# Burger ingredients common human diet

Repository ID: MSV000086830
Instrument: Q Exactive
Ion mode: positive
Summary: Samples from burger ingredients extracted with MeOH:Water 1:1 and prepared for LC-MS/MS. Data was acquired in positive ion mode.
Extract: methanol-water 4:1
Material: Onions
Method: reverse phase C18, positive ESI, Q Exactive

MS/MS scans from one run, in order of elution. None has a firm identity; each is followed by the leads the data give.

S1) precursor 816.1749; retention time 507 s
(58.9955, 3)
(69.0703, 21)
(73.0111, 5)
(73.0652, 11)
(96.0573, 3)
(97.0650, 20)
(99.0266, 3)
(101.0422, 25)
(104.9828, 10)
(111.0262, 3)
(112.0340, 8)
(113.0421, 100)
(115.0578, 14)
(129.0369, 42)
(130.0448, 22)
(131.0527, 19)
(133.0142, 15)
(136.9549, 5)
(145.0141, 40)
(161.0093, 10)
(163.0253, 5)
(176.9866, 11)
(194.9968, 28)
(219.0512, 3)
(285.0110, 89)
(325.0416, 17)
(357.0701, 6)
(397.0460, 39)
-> By mass alone: 97.0650 C6H9O+, 73.0652 C4H9O+, 69.0703 C5H9+.

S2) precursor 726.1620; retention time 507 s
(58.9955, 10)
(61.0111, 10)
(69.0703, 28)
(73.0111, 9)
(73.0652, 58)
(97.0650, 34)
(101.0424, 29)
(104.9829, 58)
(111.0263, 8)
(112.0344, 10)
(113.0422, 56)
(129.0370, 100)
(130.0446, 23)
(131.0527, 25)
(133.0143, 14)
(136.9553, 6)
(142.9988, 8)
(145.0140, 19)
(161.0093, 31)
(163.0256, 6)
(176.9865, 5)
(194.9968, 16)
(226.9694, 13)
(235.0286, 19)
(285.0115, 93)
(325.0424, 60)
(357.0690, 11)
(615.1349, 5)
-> By mass alone: 145.0140 C5H5O5+, 97.0650 C6H9O+, 73.0652 C4H9O+, 69.0703 C5H9+.

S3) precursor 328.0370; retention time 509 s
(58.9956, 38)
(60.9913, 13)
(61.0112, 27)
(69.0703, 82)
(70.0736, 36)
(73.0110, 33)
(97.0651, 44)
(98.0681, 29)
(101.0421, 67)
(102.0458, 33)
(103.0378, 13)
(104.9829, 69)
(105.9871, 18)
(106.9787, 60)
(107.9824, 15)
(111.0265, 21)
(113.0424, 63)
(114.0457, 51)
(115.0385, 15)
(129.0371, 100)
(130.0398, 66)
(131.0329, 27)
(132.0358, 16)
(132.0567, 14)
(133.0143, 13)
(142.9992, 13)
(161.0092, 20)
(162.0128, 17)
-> By mass alone: 130.0398 C7H4N3+, 97.0651 C6H9O+, 69.0703 C5H9+.

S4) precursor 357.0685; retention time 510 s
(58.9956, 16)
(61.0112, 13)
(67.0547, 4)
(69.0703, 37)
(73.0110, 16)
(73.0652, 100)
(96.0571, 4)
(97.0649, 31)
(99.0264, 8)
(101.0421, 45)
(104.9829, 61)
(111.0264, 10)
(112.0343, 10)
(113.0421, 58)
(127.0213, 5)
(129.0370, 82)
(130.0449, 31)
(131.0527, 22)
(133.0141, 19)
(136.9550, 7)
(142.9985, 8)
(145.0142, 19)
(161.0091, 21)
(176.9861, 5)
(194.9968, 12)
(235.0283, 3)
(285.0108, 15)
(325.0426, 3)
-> Candidate ion formulas, none certain: C13H17N4O4S2+ 0.17. By mass alone: 97.0649 C6H9O+, 73.0652 C4H9O+, 69.0703 C5H9+.

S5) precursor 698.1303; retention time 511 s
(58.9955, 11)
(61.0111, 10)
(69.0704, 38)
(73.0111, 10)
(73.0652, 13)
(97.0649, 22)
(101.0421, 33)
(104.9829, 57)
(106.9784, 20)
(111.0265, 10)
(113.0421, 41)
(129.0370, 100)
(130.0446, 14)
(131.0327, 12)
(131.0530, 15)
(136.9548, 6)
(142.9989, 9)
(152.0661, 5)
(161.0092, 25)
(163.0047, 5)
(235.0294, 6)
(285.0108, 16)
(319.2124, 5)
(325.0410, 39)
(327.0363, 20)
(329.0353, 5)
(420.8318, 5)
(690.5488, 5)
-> By mass alone: 97.0649 C6H9O+, 73.0652 C4H9O+, 69.0704 C5H9+.

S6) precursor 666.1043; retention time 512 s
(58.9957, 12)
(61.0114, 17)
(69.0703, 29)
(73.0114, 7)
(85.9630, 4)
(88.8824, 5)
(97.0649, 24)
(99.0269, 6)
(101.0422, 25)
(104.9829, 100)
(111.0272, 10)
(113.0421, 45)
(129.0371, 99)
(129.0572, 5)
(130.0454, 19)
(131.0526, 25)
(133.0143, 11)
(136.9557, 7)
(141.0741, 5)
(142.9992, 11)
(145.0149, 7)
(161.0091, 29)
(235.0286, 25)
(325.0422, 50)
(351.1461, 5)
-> By mass alone: 97.0649 C6H9O+, 69.0703 C5H9+.

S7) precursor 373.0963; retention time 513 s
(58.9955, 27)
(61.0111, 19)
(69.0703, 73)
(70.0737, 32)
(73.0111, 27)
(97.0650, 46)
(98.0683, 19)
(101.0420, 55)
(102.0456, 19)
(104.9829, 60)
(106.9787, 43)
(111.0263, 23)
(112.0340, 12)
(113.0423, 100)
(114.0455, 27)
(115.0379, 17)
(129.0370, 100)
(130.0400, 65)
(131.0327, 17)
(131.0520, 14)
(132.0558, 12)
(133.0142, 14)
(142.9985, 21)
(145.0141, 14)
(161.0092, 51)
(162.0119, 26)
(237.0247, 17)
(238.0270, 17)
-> By mass alone: 132.0558 C7H6N3+, 130.0400 C7H4N3+, 97.0650 C6H9O+, 69.0703 C5H9+.

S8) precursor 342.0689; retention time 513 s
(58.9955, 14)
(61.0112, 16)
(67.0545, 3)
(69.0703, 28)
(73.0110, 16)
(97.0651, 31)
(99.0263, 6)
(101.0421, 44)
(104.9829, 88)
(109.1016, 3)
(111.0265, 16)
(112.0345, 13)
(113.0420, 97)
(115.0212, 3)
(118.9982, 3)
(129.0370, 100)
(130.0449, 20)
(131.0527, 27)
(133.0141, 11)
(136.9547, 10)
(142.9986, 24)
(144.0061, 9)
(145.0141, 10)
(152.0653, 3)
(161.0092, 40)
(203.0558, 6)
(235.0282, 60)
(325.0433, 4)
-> Candidate ion formulas, none certain: C11H20NO7S2+ 0.25. By mass alone: 97.0651 C6H9O+, 69.0703 C5H9+.

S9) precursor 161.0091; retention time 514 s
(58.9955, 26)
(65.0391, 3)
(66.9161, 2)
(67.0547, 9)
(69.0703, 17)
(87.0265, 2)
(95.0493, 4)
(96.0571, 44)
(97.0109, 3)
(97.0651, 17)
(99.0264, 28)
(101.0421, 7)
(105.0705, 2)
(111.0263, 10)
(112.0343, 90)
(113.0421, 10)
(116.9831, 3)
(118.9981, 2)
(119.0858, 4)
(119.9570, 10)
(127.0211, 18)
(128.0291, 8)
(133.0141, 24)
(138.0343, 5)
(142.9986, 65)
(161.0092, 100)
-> Ion formula probably C6H9OS2+. Estimated probability 0.70.
Ranked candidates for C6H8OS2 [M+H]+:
  3,6-dimethyldithiine 1-oxide, CC1=CC=C(C)S(=O)S1 (0.10)
  6-ethenyl-3,6-dihydrodithiine 1-oxide, C=CC1C=CCS[S+]1[O-] (0.06)
  something else (0.84)
Annotated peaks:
  m/z 58.9955 C2H3S+
  m/z 67.0547 C5H7+ (loss of CH2OS2)
  m/z 69.0703 C5H9+ (loss of COS2)
  m/z 95.0493 C6H7O+ (loss of H2S2)
  m/z 97.0651 C6H9O+ (loss of S2)
  m/z 99.0264 C5H7S+ (loss of CH2OS)
  m/z 101.0421 C5H9S+ (loss of COS)
  m/z 111.0263 C6H7S+ (loss of H2OS)
  m/z 113.0421 C6H9S+ (loss of OS)
  m/z 127.0211 C6H7OS+ (loss of H2S)
  m/z 133.0141 C5H9S2+ (loss of CO)
  m/z 142.9986 C6H7S2+ (loss of H2O)
  m/z 161.0092 C6H9OS2+ (precursor)

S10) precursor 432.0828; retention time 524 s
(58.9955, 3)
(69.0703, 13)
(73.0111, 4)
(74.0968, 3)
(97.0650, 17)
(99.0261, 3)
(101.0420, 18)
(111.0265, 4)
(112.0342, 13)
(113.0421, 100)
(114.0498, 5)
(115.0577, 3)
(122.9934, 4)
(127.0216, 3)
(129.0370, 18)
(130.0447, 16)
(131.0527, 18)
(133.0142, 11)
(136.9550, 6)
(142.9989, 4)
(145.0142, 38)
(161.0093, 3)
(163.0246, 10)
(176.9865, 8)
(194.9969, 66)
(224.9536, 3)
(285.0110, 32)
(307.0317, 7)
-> By mass alone: 97.0650 C6H9O+, 69.0703 C5H9+.

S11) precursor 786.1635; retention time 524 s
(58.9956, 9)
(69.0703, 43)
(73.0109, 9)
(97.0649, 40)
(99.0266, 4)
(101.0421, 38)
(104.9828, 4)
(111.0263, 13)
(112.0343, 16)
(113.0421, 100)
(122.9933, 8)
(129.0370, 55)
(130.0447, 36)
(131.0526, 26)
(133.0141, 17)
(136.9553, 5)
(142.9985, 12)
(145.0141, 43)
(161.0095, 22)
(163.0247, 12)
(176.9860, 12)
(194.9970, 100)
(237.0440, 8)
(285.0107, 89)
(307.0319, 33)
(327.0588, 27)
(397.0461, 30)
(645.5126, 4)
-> By mass alone: 97.0649 C6H9O+, 69.0703 C5H9+.

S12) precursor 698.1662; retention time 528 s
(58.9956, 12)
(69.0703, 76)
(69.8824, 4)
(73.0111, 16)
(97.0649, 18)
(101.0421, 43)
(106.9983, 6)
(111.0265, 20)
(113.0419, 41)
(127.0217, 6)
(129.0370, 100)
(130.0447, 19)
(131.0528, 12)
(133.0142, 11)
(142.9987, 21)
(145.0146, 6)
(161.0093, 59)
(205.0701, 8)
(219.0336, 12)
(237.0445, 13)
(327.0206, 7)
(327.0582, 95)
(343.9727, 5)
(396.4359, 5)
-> By mass alone: 97.0649 C6H9O+, 69.0703 C5H9+.

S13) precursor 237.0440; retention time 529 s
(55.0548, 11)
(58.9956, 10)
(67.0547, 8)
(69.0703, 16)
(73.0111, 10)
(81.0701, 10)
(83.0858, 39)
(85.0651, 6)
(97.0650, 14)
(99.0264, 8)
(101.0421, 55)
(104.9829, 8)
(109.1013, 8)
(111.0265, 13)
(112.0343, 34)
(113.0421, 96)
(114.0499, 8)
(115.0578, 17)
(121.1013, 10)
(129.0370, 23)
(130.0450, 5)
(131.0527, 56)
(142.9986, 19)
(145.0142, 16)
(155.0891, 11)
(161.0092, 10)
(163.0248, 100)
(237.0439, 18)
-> Ion formula probably C9H17OS3+. Estimated probability 0.68.
Annotated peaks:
  m/z 55.0548 C4H7+
  m/z 58.9956 C2H3S+
  m/z 67.0547 C5H7+
  m/z 69.0703 C5H9+
  m/z 73.0111 C3H5S+
  m/z 81.0701 C6H9+
  m/z 83.0858 C6H11+
  m/z 85.0651 C5H9O+
  m/z 97.0650 C6H9O+
  m/z 99.0264 C5H7S+
  m/z 101.0421 C5H9S+
  m/z 104.9829 C3H5S2+
  m/z 109.1013 C8H13+
  m/z 111.0265 C6H7S+
  m/z 113.0421 C6H9S+
  m/z 115.0578 C6H11S+
  m/z 121.1013 C9H13+
  m/z 129.0370 C6H9OS+
  m/z 131.0527 C6H11OS+
  m/z 142.9986 C6H7S2+ (loss of C3H10OS)
  m/z 145.0142 C6H9S2+ (loss of C3H8OS)
  m/z 155.0891 C9H15S+ (loss of H2OS2)
  m/z 161.0092 C6H9OS2+ (loss of C3H8S)
  m/z 163.0248 C6H11OS2+ (loss of C3H6S)
  m/z 237.0439 C9H17OS3+ (precursor)

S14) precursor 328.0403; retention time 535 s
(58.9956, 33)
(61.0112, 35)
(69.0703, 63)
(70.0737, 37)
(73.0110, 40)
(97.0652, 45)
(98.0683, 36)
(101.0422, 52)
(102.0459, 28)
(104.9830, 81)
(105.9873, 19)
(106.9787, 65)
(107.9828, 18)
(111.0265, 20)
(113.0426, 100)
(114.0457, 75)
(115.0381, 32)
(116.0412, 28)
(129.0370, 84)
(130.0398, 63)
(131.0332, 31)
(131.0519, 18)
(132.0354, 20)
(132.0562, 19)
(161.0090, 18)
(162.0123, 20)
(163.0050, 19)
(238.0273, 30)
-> By mass alone: 132.0562 C7H6N3+, 130.0398 C7H4N3+, 97.0652 C6H9O+, 69.0703 C5H9+.

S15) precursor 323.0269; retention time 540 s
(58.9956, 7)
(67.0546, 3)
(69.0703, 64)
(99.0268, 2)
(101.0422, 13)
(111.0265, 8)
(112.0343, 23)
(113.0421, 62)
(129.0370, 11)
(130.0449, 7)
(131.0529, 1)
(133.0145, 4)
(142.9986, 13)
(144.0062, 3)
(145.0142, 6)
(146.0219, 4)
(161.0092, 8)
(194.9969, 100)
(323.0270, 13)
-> Candidate ion formulas, none certain: C12H11N4O3S2+ 0.82. If right, neutral C12H10N4O3S2, [M+H]+. Under C12H11N4O3S2+: fragments: 142.9986 C6H7S2+, 111.0265 C6H7S+, 58.9956 C2H3S+.

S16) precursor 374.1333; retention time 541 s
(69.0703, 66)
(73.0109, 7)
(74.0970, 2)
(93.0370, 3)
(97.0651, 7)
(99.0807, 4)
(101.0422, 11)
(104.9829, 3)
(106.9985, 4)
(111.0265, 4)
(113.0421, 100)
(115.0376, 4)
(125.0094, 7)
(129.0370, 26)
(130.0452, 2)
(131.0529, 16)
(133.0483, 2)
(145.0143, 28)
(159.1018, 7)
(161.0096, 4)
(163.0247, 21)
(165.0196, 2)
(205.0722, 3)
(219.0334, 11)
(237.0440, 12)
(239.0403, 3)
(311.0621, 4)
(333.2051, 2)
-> By mass alone: 159.1018 C8H15O3+, 97.0651 C6H9O+, 69.0703 C5H9+.

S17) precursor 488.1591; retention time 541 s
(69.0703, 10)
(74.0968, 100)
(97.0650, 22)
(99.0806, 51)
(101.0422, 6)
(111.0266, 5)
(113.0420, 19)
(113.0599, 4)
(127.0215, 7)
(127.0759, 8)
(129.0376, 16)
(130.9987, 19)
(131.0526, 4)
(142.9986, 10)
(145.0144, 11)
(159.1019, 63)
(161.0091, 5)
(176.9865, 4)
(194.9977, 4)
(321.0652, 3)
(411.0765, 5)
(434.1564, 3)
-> By mass alone: 159.1019 C8H15O3+, 127.0759 C7H11O2+, 99.0806 C6H11O+, 97.0650 C6H9O+, 74.0968 C4H12N+, 69.0703 C5H9+.

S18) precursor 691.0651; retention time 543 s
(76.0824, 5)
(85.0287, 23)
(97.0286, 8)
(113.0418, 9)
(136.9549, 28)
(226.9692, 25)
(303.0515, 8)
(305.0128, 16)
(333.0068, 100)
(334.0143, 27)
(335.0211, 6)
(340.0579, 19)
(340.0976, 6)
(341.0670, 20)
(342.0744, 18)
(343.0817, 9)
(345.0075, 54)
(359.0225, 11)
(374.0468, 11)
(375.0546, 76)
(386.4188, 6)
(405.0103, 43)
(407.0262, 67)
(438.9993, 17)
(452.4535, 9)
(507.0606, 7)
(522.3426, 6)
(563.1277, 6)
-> By mass alone: 97.0286 C5H5O2+, 85.0287 C4H5O2+.

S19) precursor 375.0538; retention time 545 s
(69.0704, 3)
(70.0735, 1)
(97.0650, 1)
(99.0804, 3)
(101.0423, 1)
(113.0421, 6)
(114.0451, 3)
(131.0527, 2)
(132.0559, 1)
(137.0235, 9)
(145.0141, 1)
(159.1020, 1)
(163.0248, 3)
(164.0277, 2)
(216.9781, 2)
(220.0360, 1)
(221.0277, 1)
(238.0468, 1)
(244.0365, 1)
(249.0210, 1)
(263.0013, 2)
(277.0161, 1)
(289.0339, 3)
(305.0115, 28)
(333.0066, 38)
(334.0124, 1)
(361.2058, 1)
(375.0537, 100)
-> Losses from the precursor: C3H6 to 333.0066. By mass alone: 99.0804 C6H11O+, 69.0704 C5H9+.
